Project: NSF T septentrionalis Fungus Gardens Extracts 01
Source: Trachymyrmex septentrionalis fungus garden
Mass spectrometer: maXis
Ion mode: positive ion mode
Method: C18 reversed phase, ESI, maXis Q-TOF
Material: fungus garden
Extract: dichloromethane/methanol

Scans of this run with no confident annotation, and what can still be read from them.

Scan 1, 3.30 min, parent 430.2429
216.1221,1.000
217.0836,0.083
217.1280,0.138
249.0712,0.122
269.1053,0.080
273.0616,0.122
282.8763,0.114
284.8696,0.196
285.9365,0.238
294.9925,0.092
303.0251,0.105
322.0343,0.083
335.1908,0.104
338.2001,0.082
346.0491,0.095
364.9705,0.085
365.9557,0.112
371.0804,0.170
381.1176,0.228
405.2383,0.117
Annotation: Best ion formula, uncertain: C21H36NO8+. This scan alone may not settle the call. Much of the strong signal is not assigned to this ion.

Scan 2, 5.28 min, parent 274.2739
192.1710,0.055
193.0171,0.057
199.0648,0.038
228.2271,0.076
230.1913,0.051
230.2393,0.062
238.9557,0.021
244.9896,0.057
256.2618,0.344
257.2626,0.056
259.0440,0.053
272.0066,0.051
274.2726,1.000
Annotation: Best ion formula, uncertain: C16H36NO2+.

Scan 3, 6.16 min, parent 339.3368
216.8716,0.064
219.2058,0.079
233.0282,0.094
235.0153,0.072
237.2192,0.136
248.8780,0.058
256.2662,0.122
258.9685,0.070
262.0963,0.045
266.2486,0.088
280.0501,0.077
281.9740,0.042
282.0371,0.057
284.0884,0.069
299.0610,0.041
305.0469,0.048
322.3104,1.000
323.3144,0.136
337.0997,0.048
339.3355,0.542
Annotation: A weak lead: FA 18:1 amide of 1,3-diaminopropane, C21H42N2O, [M+H]+. This scan alone may not settle the call.
Fragment ions: m/z 339.3355 C21H43N2O+ precursor | m/z 322.3104 C21H40NO+ loss of NH3 | m/z 266.2486 C17H32NO+ loss of C4H11N

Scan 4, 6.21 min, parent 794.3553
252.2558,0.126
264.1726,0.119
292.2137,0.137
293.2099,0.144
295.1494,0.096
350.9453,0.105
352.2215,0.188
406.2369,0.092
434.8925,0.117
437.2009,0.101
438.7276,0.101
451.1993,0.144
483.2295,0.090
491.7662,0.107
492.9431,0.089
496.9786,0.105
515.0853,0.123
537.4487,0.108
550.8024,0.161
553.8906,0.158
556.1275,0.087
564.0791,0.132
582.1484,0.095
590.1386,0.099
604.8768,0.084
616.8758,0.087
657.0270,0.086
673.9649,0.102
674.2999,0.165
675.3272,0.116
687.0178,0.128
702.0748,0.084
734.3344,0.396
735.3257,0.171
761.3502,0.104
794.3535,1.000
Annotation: Losses from the precursor: C2H4O2 to 734.3344.

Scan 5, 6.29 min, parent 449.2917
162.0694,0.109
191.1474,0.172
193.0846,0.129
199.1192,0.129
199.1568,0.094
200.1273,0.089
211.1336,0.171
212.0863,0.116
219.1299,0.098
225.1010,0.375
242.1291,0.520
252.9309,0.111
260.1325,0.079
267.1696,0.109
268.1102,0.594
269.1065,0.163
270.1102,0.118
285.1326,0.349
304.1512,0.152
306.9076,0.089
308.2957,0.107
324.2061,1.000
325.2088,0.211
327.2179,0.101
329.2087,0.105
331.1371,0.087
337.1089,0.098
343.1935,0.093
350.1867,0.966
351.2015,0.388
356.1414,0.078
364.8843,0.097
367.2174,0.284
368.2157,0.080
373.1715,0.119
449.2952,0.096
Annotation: [M+H]+ of C27H36N4O2; best candidate, uncertain: O=C(Nc1ccc(Cc2ccc(NC(=O)NC3CCCCC3)cc2)cc1)NC1CCCCC1. This scan alone may not settle the call.
Structure candidates for C27H36N4O2 [M+H]+, most likely first: O=C(Nc1ccc(Cc2ccc(NC(=O)NC3CCCCC3)cc2)cc1)NC1CCCCC1, p=0.52 | not listed, p=0.48
Fragment ions: m/z 449.2952 C27H37N4O2+ precursor | m/z 367.2174 C26H27N2+ loss of CH10N2O2 | m/z 350.1867 C21H24N3O2+ loss of C6H13N | m/z 329.2087 C19H27N3O2+• | m/z 327.2179 C19H27N4O+ loss of C8H10O | m/z 324.2061 C20H26N3O+ loss of C7H11NO | m/z 270.1102 C14H14N4O2+• | m/z 242.1291 C14H16N3O+ | m/z 225.1010 C14H13N2O+ | m/z 199.1192 C8H15N4O2+ | m/z 193.0846 C9H11N3O2+•

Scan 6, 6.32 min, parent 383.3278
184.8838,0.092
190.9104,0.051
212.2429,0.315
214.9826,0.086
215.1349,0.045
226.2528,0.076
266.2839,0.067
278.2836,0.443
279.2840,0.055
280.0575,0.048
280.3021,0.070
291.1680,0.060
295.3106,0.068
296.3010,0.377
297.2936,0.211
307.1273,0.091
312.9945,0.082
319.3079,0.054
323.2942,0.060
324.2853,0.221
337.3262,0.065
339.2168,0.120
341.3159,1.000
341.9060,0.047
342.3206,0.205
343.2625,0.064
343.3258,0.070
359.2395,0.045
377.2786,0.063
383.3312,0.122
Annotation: Best ion formula, uncertain: C22H43N2O3+. This scan alone may not settle the call.

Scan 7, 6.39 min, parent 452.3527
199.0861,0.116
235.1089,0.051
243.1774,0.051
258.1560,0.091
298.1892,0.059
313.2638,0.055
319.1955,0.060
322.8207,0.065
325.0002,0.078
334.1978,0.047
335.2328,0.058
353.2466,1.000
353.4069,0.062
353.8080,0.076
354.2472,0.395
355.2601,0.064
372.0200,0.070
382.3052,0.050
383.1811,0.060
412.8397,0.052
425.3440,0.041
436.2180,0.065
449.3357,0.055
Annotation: Best ion formula, uncertain: C30H46NO2+. This scan alone may not settle the call.
Fragment ions: m/z 353.2466 C24H33O2+ loss of C6H13N

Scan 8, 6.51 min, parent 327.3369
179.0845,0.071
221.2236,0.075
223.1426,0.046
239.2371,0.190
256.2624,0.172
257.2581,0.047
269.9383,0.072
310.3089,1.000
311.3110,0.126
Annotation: C20H43N2O+; most likely C20H42N2O as [M+H]+. No structure assigned. Likely class: Fatty Acyls.
Structure candidates for C20H42N2O [M+H]+, most likely first: palmitoylputrescine, CCCCCCCCCCCCCCCC(=O)NCCCCN, p=0.30 | N-(2-aminoethyl)octadecanamide, CCCCCCCCCCCCCCCCCC(=O)NCCN, p=0.04 | not listed, p=0.66
Fragment ions: m/z 310.3089 C20H40NO+ loss of NH3 | m/z 257.2581 C15H33N2O+ loss of C5H10 | m/z 256.2624 C16H34NO+ loss of C4H9N | m/z 239.2371 C16H31O+ loss of C4H12N2

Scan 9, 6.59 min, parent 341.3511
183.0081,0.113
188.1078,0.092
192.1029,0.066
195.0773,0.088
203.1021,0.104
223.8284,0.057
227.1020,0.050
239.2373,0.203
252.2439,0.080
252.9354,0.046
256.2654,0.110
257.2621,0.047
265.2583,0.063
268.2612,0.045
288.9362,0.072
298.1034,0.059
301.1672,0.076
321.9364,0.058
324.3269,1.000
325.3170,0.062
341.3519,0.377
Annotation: C21H45N2O+; most likely C21H44N2O as [M+H]+. No structure assigned.
Structure candidates for C21H44N2O [M+H]+, most likely first: N-(3-aminopropyl)octadecanamide, CCCCCCCCCCCCCCCCCC(=O)NCCCN, p=0.17 | not listed, p=0.83
Fragment ions: m/z 341.3519 C21H45N2O+ precursor | m/z 324.3269 C21H42NO+ loss of NH3 | m/z 239.2373 C16H31O+ loss of C5H14N2

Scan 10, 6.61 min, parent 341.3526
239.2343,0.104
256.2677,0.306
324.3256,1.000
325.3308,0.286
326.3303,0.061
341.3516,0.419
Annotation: Best ion formula, uncertain: C21H45N2O+. This scan alone may not settle the call.
Structure candidates for C21H44N2O [M+H]+, most likely first: N-(3-aminopropyl)octadecanamide, CCCCCCCCCCCCCCCCCC(=O)NCCCN, p=0.11 | not listed, p=0.89
Fragment ions: m/z 341.3516 C21H45N2O+ precursor | m/z 324.3256 C21H42NO+ loss of NH3

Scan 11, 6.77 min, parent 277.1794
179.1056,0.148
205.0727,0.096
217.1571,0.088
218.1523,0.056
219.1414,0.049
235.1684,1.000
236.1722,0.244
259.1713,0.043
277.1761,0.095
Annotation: C17H25O3+; most likely C17H24O3 as [M+H]+. No structure assigned. This scan alone may not settle the call.
Structure candidates for C17H24O3 [M+H]+, most likely first: (2,6-ditert-butyl-4-formylphenyl) acetate, CC(=O)Oc1c(C(C)(C)C)cc(C=O)cc1C(C)(C)C, p=0.10 | not listed, p=0.90
Fragment ions: m/z 235.1684 C15H23O2+ loss of C2H2O | m/z 179.1056 C11H15O2+ loss of C6H10O

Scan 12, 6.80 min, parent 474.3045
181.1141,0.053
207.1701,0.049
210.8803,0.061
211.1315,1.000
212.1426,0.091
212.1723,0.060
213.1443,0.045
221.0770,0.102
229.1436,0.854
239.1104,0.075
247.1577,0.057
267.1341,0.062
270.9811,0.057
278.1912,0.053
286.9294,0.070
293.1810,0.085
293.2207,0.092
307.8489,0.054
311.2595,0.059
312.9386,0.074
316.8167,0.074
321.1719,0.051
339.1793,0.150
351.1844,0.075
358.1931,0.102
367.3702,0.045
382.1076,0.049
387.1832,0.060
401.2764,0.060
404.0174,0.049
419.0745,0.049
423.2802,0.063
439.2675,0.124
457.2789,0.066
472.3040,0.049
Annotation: Best ion formula, uncertain: C24H44NO8+.

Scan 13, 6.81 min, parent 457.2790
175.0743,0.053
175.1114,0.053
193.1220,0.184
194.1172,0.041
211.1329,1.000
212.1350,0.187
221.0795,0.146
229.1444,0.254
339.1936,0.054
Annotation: Composition C24H41O8+; not identified further. This scan alone may not settle the call.
Fragment ions: m/z 339.1936 C22H27O3+ loss of C2H14O5 | m/z 211.1329 C12H19O3+ | m/z 193.1220 C12H17O2+ | m/z 175.1114 C12H15O+ | m/z 175.0743 C11H11O2+

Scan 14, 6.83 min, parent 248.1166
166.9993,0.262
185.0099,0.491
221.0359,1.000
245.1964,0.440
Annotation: Best ion formula, uncertain: C10H19ClN3O2+. This scan alone may not settle the call. Much of the strong signal is not assigned to this ion.

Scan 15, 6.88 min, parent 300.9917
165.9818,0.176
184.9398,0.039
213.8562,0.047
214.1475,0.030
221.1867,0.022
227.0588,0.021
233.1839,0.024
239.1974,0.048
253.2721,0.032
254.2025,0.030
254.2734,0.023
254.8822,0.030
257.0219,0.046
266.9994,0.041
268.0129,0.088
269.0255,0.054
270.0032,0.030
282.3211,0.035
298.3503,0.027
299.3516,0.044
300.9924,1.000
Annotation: Composition C14H9N2S3+; not identified further. This scan alone may not settle the call.

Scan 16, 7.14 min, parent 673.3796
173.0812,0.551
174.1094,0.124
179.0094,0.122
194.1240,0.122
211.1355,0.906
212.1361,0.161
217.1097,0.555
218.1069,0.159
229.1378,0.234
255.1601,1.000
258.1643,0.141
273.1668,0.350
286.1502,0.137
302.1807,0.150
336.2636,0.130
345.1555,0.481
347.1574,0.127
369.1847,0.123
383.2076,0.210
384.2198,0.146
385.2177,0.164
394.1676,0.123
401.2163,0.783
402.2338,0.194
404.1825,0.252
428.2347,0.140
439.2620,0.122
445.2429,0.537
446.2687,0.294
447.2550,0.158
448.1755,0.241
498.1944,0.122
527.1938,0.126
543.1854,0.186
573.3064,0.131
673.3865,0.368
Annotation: Composition C34H57O13+; not identified further. This ion alone may not settle the call.
